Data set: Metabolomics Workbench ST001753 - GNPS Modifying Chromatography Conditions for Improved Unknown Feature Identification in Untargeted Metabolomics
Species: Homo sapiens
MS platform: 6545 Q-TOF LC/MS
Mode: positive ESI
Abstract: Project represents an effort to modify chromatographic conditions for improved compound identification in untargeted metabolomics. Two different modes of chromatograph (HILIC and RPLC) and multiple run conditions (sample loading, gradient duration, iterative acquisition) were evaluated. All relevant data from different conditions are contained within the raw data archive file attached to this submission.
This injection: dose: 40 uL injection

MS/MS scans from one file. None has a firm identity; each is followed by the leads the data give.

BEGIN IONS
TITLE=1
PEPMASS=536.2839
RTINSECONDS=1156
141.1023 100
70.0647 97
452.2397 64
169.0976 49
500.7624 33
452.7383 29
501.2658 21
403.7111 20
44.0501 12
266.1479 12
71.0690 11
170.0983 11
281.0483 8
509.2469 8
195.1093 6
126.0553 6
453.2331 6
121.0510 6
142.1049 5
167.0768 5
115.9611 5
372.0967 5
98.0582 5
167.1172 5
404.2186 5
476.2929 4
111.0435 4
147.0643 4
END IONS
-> By mass alone: 141.1023 C7H13N2O+, 126.0553 C6H8NO2+, 70.0647 C4H8N+, 44.0501 C2H6N+. No confident formula. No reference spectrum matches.

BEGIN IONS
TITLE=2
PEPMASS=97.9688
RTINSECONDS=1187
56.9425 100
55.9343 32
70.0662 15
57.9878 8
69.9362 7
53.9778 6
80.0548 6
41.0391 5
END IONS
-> Likely inorganic or metal-containing ion. Estimated probability 0.80.

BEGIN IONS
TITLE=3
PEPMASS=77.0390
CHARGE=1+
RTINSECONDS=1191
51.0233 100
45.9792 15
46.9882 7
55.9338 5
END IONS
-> Best ion formula, uncertain: C6H5+. This scan alone may not settle the call. Estimated probability 0.80.
Fragment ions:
m/z 51.0233 C4H3+
